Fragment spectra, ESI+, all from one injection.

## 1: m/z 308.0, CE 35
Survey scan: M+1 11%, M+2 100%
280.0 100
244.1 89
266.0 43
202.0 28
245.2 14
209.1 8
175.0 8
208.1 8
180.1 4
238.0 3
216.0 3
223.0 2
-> Reads as inorganic or metal-containing ion. This scan alone may not settle the call. Retention 329 s.

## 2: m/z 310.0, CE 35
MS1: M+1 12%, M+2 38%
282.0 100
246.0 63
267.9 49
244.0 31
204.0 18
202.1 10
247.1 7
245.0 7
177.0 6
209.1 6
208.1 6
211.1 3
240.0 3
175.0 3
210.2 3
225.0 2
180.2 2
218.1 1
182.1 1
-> Reads as inorganic or metal-containing ion. This scan alone may not settle the call. Retention 330 s.

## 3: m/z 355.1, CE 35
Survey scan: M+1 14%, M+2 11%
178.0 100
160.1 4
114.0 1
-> Tentatively 2-amino-3-prop-2-enylsulfinylpropanoic acid, C=CC[S+]([O-])CC(N)C(=O)O (C6H11NO3S, [2M+H]+). This ion alone may not settle the call. Retention 416 s.

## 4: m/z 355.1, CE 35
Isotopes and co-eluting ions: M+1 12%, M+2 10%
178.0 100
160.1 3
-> Tentatively 2-amino-3-prop-2-enylsulfinylpropanoic acid, C=CC[S+]([O-])CC(N)C(=O)O (C6H11NO3S, [2M+H]+). This ion alone may not settle the call. Retention 417 s.

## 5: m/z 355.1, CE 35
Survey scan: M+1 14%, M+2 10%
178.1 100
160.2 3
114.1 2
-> Tentatively 2-amino-3-prop-2-enylsulfinylpropanoic acid, C=CC[S+]([O-])CC(N)C(=O)O (C6H11NO3S, [2M+H]+). This ion alone may not settle the call. Retention 418 s.

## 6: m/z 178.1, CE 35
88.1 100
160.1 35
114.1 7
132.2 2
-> Tentative composition C6H12NO3S+. This scan alone may not settle the call. Retention 445 s.

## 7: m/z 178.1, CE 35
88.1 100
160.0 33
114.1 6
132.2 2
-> Tentative composition C6H12NO3S+. This scan alone may not settle the call. Retention 476 s.

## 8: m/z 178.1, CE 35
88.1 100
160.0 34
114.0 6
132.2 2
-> Ion formula C6H12NO3S+; adduct and structure open. This scan alone may not settle the call. Retention 516 s.

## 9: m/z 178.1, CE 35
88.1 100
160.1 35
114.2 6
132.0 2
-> Ion formula C6H12NO3S+; adduct and structure open. This scan alone may not settle the call. Retention 518 s.

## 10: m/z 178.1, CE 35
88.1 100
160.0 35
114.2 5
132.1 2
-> Tentative composition C6H12NO3S+. This scan alone may not settle the call. Retention 534 s.

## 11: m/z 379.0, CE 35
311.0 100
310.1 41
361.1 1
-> Reads as inorganic or metal-containing ion. This scan alone may not settle the call. Retention 550 s.

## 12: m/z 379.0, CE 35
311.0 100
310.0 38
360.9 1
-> Reads as inorganic or metal-containing ion. This scan alone may not settle the call. Retention 551 s.

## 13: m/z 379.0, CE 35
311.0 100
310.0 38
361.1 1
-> Reads as inorganic or metal-containing ion. This scan alone may not settle the call. Retention 556 s.

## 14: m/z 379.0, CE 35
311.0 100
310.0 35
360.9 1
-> Reads as inorganic or metal-containing ion. This scan alone may not settle the call. Retention 562 s.

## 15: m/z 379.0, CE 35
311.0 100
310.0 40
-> Reads as inorganic or metal-containing ion. This scan alone may not settle the call. Retention 564 s.

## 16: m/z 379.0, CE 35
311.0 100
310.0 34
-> Reads as inorganic or metal-containing ion. This scan alone may not settle the call. Retention 567 s.

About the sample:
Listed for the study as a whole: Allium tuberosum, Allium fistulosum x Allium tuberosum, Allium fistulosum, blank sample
MS platform: LTQ-FT (Thermo Fisher Scientific)
This injection: tissue: leaf; cultivar: Nissatonegi; organism: Allium fistulosum
Title: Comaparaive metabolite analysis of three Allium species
